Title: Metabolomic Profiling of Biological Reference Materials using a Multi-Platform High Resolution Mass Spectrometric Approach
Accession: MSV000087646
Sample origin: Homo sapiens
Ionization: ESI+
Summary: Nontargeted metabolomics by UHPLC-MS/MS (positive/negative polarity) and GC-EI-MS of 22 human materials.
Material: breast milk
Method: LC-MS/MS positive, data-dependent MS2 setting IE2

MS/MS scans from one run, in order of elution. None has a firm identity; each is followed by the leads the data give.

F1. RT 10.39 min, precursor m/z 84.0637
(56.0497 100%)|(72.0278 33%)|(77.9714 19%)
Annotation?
Likely formula C4H6N2 ([M+H]+, ion C4H7N2+). The selected precursor is its M+1 isotope peak. (p = 0.75)

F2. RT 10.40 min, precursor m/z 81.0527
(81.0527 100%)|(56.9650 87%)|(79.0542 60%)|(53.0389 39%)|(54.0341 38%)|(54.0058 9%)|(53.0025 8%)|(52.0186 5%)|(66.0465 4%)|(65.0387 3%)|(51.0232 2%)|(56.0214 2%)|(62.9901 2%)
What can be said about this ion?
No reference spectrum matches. No confident formula.

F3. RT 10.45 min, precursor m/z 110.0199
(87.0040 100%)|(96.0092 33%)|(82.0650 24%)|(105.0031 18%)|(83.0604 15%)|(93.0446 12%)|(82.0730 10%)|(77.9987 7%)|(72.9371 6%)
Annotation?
Likely magnesium adduct ion: MgC2H4N3O+. A better scan would help confirm this. (p = 0.90)

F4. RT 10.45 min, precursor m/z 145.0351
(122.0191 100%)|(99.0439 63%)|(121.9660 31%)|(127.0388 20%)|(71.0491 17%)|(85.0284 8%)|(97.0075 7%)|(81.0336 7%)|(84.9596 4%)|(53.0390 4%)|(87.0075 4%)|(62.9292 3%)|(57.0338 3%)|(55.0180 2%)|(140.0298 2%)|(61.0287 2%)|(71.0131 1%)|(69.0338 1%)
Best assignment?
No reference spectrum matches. No confident formula. Low-mass fragments fit 99.0439 C5H7O2+, 85.0284 C4H5O2+, 71.0491 C4H7O+.

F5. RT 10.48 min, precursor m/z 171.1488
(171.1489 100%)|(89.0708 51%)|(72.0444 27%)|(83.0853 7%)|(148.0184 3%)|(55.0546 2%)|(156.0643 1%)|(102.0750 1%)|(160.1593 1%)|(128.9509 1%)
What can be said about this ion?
Likely formula C9H18N2O ([M+H]+, ion C9H19N2O+). (p = 0.90).
Possible structures for C9H18N2O [M+H]+ (probability): 3-Cyclohexyl-1,1-dimethylurea, CN(C)C(=O)NC1CCCCC1 0.28; other 0.72
Peak formulas, by exact mass: 171.1489: precursor; 89.0708: C3H9N2O+ loss of C6H10; 83.0853: C6H11+ loss of C3H8N2O; 72.0444: C3H6NO+ loss of C6H13N

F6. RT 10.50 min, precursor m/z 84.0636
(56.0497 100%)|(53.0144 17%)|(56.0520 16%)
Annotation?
Likely formula C4H6N2 ([M+H]+, ion C4H7N2+). The selected precursor is its M+1 isotope peak. (p = 0.75)

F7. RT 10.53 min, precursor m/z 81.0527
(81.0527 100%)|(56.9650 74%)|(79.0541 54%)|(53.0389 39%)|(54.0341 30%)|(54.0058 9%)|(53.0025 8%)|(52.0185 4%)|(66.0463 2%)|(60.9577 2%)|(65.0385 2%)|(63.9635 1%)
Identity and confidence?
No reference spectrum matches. No confident formula.

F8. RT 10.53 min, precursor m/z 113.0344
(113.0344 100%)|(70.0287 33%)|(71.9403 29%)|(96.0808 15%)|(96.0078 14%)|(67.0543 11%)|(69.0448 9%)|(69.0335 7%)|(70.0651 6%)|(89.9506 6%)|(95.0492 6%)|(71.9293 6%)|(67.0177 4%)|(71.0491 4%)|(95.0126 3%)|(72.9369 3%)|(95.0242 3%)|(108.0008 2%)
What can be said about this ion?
Tentatively Uracil, O=c1cc[nH]c(=O)[nH]1 (C4H4N2O2, [M+H]+).

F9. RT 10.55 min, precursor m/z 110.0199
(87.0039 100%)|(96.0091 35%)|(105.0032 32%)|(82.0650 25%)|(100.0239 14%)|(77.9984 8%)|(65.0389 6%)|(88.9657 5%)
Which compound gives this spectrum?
Likely magnesium adduct ion: MgC2H4N3O+. A better scan would help confirm this. (p = 0.90)

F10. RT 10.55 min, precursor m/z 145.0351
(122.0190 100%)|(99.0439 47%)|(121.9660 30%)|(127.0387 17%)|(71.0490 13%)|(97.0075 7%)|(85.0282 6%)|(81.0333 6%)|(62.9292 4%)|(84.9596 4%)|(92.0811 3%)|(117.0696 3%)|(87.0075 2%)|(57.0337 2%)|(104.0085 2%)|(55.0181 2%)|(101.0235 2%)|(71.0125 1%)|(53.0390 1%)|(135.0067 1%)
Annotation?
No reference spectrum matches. No confident formula. Low-mass fragments fit 99.0439 C5H7O2+, 85.0282 C4H5O2+, 81.0333 C5H5O+, 71.0490 C4H7O+.

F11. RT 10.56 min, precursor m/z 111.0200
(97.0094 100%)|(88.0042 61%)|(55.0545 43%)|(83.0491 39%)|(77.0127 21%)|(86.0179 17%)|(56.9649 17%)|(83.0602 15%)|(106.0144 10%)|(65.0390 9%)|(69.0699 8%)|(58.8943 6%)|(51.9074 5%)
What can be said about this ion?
Tentative composition C4H8KO+. This ion alone may not settle the call. Much of the strong signal is not assigned to this ion.

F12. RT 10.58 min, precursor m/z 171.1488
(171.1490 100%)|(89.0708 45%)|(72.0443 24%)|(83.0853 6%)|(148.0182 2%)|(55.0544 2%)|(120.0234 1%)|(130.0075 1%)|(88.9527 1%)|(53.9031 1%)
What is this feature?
Likely formula C9H18N2O ([M+H]+, ion C9H19N2O+). (p = 0.90).
Possible structures for C9H18N2O [M+H]+ (probability): 3-Cyclohexyl-1,1-dimethylurea, CN(C)C(=O)NC1CCCCC1 0.28; other 0.72
Peak formulas, by exact mass: 171.1490: precursor; 89.0708: C3H9N2O+ loss of C6H10; 83.0853: C6H11+ loss of C3H8N2O; 72.0443: C3H6NO+ loss of C6H13N; 55.0544: C4H7+

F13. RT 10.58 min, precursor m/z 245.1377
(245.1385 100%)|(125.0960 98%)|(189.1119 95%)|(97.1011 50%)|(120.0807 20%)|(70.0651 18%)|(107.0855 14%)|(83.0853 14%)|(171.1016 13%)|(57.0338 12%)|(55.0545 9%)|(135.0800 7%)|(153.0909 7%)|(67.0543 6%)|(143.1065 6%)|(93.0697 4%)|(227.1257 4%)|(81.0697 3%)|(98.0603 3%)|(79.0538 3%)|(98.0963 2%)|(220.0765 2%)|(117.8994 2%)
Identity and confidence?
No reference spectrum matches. No confident formula. Neutral losses: C6H10O5 to 83.0853. Low-mass fragments fit 171.1016 C9H15O3+, 153.0909 C9H13O2+, 143.1065 C8H15O2+, 125.0960 C8H13O+, 120.0807 C8H10N+, 107.0855 C8H11+, 97.1011 C7H13+, 83.0853 C6H11+, 70.0651 C4H8N+, 67.0543 C5H7+, 57.0338 C3H5O+, 55.0545 C4H7+. Commonly read as 120.0807 (phenylalanine immonium), 70.0651 (proline immonium), though other structures fit.

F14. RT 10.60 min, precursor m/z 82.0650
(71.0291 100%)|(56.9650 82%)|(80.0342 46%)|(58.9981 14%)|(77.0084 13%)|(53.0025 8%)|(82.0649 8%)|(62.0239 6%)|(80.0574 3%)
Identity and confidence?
The ion is C5H8N+. This ion alone may not settle the call. Much of the strong signal is not assigned to this ion.

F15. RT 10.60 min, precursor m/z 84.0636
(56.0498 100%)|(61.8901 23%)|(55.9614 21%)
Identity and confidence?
Likely formula C4H6N2 ([M+H]+, ion C4H7N2+). The selected precursor is its M+1 isotope peak. (p = 0.73)

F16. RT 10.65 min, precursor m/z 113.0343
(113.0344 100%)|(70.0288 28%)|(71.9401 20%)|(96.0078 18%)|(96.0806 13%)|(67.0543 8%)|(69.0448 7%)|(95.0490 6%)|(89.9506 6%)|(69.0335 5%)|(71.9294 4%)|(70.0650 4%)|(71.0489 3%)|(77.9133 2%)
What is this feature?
Tentatively Uracil, O=c1cc[nH]c(=O)[nH]1 (C4H4N2O2, [M+H]+).
